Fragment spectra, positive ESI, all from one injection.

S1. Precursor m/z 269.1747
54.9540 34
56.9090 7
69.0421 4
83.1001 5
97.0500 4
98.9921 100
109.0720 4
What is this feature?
Composition C15H25O4+; not identified further. A better scan would help confirm this. Some main peaks are unassigned, so the spectrum may be mixed. tR 106 s.

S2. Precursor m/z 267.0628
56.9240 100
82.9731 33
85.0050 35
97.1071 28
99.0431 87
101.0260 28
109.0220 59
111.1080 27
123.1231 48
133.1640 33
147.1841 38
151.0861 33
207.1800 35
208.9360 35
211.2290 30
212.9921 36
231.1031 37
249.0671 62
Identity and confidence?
No formula scored well. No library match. tR 106 s.

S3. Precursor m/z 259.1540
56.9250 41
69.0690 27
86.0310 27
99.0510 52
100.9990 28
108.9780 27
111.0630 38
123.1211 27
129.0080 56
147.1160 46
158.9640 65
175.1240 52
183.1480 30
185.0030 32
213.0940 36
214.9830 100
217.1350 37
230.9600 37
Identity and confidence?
No formula scored well. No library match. tR 106 s.

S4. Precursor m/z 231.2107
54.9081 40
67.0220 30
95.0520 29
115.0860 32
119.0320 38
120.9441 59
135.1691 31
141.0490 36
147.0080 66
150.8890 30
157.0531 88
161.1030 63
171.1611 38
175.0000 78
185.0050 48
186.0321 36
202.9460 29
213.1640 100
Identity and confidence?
No formula scored well. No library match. tR 106 s.

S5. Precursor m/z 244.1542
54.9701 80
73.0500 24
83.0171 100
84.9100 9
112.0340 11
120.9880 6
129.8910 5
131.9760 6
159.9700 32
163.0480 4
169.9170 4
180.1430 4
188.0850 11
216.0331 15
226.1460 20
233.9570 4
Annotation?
Best ion formula, uncertain: C12H22NO4+. Some main peaks are unassigned, so the spectrum may be mixed. tR 106 s.

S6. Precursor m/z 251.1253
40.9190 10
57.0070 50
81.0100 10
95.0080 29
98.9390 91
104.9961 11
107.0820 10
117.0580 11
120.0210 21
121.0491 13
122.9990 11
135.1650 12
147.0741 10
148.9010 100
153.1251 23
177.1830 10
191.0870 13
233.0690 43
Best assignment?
Best ion formula, uncertain: C12H20NaO4+. Some main peaks are unassigned, so the spectrum may be mixed. tR 107 s.

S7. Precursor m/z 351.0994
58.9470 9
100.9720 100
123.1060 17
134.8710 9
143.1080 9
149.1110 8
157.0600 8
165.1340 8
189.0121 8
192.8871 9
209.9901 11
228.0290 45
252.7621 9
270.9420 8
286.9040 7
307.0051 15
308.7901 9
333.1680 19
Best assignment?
No formula scored well. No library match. tR 107 s.

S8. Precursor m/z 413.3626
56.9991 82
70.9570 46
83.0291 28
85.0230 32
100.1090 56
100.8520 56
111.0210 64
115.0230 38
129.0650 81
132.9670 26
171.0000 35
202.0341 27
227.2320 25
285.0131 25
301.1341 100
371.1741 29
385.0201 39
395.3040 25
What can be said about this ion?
No formula scored well. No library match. tR 107 s.

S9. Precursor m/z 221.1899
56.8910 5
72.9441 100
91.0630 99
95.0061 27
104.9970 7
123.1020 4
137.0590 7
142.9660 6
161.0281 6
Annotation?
Reads as siloxane background ion. A better scan would help confirm this. tR 107 s.

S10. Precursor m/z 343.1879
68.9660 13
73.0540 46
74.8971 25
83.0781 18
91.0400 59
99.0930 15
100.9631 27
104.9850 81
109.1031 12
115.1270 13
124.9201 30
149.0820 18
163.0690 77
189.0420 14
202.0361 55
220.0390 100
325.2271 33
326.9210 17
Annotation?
No formula scored well. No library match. tR 107 s.

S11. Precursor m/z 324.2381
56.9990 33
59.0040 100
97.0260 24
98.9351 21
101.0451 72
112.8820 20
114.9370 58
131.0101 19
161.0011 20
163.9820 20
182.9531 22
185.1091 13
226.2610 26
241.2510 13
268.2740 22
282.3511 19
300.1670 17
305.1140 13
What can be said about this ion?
Precursor loses H3PO4 to 226.2610. No formula scored well. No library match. tR 107 s.

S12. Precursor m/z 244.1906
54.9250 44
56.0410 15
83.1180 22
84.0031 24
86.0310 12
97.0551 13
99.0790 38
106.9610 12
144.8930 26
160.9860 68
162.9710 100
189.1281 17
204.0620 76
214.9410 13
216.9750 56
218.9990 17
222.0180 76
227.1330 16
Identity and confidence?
Best ion formula, uncertain: C13H26NO3+. Some main peaks are unassigned, so the spectrum may be mixed. tR 107 s.

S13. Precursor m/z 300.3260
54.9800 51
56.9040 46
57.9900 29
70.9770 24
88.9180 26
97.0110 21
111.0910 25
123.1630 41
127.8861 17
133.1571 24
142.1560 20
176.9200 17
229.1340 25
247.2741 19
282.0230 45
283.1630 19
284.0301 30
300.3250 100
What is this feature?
No formula scored well. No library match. tR 107 s.

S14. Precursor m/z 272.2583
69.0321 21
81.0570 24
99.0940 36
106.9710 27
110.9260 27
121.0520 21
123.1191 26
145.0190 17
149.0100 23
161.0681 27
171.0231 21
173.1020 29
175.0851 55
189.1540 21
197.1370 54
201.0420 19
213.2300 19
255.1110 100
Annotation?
Best ion formula, uncertain: C16H34NO2+. Some main peaks are unassigned, so the spectrum may be mixed. tR 107 s.

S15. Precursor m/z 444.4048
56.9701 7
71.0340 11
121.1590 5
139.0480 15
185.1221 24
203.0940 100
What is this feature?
Composition C26H54NO4+; not identified further. A better scan would help confirm this. tR 108 s.

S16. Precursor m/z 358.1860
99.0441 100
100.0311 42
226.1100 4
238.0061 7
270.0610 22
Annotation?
Best ion formula, uncertain: C17H28NO7+. tR 108 s.

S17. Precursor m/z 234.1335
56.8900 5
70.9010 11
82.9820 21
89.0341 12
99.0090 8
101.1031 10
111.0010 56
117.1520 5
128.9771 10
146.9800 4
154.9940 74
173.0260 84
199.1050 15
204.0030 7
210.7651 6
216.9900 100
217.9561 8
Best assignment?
Best ion formula, uncertain: C10H20NO5+. Some main peaks are unassigned, so the spectrum may be mixed. tR 108 s.

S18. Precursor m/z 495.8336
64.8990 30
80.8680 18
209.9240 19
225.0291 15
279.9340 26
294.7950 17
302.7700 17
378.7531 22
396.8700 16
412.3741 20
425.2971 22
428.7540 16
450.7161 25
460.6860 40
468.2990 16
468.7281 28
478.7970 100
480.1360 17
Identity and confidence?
Reads as inorganic or metal-containing ion. tR 108 s.

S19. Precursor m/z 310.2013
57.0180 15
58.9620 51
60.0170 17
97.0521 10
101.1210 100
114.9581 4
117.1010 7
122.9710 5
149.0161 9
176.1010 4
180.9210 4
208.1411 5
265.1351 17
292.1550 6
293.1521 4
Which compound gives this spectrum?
Best ion formula, uncertain: C17H28NO4+. tR 108 s.

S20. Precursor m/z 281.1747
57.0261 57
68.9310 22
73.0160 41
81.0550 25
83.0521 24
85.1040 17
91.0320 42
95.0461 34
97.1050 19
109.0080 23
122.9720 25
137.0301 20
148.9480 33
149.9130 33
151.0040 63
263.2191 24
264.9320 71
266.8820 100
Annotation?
Best ion formula, uncertain: C16H25O4+. Some main peaks are unassigned, so the spectrum may be mixed. tR 108 s.

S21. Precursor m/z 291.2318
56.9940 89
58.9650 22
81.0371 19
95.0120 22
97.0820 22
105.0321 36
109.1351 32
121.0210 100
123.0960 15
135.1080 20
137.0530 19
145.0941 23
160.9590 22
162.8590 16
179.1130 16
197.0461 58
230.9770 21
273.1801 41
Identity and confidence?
Best ion formula, uncertain: C19H31O2+. Some main peaks are unassigned, so the spectrum may be mixed. tR 108 s.

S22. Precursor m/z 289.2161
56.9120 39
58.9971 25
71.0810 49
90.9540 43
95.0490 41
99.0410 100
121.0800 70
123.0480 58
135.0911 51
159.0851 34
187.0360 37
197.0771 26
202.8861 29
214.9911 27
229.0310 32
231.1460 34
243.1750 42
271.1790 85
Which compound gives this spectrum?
No formula scored well. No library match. tR 108 s.

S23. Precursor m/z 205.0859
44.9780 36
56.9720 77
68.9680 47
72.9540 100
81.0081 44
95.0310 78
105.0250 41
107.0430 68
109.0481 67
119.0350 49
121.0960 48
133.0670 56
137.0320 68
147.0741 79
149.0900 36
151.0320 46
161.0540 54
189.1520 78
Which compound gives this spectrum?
No formula scored well. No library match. tR 108 s.

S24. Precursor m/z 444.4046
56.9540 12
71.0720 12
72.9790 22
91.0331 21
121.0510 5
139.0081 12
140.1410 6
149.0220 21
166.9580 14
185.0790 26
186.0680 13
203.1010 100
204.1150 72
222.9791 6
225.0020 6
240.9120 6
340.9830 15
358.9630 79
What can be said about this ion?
Composition C26H54NO4+; not identified further. A better scan would help confirm this. Some main peaks are unassigned, so the spectrum may be mixed. tR 109 s.

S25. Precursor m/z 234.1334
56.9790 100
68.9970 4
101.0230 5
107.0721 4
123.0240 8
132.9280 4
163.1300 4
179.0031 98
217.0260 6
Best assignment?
Best ion formula, uncertain: C10H20NO5+. A better scan would help confirm this. Some main peaks are unassigned, so the spectrum may be mixed. tR 109 s.

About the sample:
Source: Homo sapiens
Acquired on: Orbitrap Eclipse
This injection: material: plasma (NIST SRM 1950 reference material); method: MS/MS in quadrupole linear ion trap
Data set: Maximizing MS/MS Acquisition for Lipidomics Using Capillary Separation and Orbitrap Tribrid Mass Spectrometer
Tags: lipidomics, nanoLC, tribrid instrument
Repository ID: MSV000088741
